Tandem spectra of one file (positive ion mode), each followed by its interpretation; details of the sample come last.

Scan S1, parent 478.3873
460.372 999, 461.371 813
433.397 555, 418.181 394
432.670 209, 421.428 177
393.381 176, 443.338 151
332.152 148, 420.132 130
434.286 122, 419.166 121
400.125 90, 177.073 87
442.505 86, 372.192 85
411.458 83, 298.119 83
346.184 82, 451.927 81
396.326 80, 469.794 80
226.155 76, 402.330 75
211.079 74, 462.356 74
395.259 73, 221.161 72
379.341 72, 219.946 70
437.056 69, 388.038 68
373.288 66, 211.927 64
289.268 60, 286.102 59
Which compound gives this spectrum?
Ion formula probably C29H52NO4+. Observed at 82.7 min.

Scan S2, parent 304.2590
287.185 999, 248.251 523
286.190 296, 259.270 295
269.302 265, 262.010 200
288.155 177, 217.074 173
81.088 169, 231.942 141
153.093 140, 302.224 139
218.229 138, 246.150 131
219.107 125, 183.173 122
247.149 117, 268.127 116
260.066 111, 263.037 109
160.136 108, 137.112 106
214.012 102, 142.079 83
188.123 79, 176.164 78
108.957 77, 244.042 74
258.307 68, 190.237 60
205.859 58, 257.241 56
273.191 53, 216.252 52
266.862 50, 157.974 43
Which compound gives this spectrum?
Composition C18H35NNaO+; not identified further. Another ion of the same compound would help confirm this. Much of the strong signal is not assigned to this ion. Observed at 82.8 min.

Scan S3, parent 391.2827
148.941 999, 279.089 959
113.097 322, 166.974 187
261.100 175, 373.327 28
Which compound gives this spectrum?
Ion formula probably C24H39O4+. A better scan would help confirm this. Much of the strong signal is not assigned to this ion. Observed at 82.4 min.

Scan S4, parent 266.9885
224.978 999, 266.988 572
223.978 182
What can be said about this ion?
Likely inorganic or metal-containing ion. Confidence 0.80. Observed at 82.7 min.

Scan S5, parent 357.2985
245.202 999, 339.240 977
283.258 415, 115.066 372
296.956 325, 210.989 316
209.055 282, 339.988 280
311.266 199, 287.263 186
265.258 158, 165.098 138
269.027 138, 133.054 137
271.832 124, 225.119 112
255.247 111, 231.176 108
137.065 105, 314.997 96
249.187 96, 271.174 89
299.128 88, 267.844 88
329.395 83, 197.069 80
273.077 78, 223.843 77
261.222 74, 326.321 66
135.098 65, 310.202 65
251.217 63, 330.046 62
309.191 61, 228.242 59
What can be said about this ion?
Ion formula probably C21H41O4+. A better scan would help confirm this. Much of the strong signal is not assigned to this ion. Observed at 82.5 min.

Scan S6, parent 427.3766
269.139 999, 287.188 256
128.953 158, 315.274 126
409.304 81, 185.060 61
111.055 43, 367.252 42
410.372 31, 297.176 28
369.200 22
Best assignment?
Composition C26H51O4+; not identified further. A better scan would help confirm this. Much of the strong signal is not assigned to this ion. Observed at 82.5 min.

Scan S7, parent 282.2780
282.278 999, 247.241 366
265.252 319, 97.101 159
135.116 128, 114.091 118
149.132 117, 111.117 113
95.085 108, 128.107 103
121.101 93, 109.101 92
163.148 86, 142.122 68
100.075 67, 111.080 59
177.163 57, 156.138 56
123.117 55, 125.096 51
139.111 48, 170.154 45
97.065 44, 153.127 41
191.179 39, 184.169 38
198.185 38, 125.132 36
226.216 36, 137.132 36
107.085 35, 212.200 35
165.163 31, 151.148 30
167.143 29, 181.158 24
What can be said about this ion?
A weak lead: FA 18:1 amide, C18H35NO, [M+H]+. Confidence 0.53. Observed at 82.9 min.
Peaks:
- 95.085 = C7H11+
- 97.065 = C6H9O+
- 97.101 = C7H13+
- 100.075 = C5H10NO+
- 107.085 = C8H11+
- 109.101 = C8H13+
- 111.080 = C7H11O+
- 111.117 = C8H15+
- 114.091 = C6H12NO+
- 121.101 = C9H13+
- 123.117 = C9H15+
- 125.096 = C8H13O+
- 125.132 = C9H17+
- 128.107 = C7H14NO+
- 135.116 = C10H15+
- 137.132 = C10H17+
- 139.111 = C9H15O+
- 142.122 = C8H16NO+
- 149.132 = C11H17+
- 151.148 = C11H19+
- 153.127 = C10H17O+
- 156.138 = C9H18NO+
- 165.163 = C12H21+
- 167.143 = C11H19O+
- 170.154 = C10H20NO+
- 181.158 = C12H21O+
- 184.169 = C11H22NO+ (loss of C7H14)
- 198.185 = C12H24NO+ (loss of C6H12)
- 212.200 = C13H26NO+ (loss of C5H10)
- 226.216 = C14H28NO+ (loss of C4H8)
- 247.241 = C18H31+ (loss of H2O + NH3)
- 265.252 = C18H33O+ (loss of NH3)
- 282.278 = C18H36NO+ precursor

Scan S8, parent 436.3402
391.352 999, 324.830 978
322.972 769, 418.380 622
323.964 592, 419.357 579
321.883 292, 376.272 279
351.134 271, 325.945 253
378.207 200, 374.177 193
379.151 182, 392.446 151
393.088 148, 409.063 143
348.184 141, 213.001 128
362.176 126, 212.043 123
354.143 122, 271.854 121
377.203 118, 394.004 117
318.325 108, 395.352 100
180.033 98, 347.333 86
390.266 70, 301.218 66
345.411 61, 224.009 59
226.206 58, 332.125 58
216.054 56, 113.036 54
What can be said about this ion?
Ion formula probably C26H46NO4+. Much of the strong signal is not assigned to this ion. Observed at 82.5 min.

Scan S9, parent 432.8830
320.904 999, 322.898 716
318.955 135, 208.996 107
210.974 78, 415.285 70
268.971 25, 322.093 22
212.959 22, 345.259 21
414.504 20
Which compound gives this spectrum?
Likely inorganic or metal-containing ion. A better scan would help confirm this. Confidence 0.78. Observed at 82.8 min.

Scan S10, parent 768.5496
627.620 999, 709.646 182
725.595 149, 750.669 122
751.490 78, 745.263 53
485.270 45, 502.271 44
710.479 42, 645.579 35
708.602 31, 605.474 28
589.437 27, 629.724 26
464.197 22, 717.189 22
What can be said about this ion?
Ion formula probably C43H79NO8P+. Much of the strong signal is not assigned to this ion. Observed at 82.4 min.

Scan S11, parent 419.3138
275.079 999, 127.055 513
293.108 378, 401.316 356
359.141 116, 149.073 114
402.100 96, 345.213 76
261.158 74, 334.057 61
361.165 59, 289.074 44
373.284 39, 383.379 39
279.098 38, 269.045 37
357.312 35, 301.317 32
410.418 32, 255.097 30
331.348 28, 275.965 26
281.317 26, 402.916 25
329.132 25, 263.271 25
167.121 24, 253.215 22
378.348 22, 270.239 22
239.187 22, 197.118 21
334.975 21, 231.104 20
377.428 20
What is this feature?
Ion formula probably C26H43O4+. A better scan would help confirm this. Much of the strong signal is not assigned to this ion. Observed at 82.7 min.

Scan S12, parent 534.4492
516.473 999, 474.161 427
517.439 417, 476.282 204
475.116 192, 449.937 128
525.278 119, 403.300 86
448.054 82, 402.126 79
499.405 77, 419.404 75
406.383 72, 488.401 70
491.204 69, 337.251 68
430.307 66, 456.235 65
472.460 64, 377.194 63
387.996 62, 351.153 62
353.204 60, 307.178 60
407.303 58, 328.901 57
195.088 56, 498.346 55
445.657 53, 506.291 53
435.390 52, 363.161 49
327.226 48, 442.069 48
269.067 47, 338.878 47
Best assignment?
Ion formula probably C33H60NO4+. A better scan would help confirm this. Much of the strong signal is not assigned to this ion. Observed at 82.8 min.

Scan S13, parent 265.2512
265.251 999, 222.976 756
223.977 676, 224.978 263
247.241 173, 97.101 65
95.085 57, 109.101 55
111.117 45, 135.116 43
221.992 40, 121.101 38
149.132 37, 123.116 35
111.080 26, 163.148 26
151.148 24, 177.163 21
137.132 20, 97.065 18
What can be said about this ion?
Composition C18H33O+; not identified further. Observed at 82.9 min.

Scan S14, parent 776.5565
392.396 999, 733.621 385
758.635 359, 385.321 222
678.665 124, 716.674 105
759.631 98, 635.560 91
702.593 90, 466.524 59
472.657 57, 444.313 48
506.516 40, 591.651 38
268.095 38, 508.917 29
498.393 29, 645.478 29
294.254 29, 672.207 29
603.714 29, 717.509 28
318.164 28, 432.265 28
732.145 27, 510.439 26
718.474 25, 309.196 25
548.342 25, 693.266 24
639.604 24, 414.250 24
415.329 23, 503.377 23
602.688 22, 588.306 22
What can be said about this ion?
Ion formula probably C45H79NO7P+. A better scan would help confirm this. Much of the strong signal is not assigned to this ion. Observed at 82.6 min.

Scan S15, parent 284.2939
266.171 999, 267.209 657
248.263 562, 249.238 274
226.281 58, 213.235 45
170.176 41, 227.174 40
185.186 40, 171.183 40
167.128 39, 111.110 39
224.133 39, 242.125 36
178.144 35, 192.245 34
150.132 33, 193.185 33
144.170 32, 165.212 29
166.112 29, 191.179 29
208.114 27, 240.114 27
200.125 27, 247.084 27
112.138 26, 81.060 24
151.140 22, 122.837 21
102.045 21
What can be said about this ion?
Ion formula probably C18H38NO+. Observed at 82.6 min.

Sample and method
Organism: Mus musculus
Instrument: LTQ Orbitrap Velos
Time: 2 days
Method: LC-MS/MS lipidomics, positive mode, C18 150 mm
Material: brain cortex
Strain: C57BL/6J
Extract: MPLEx chloroform/methanol, lipid phase
Treatment: West Nile virus E218A mutant
Data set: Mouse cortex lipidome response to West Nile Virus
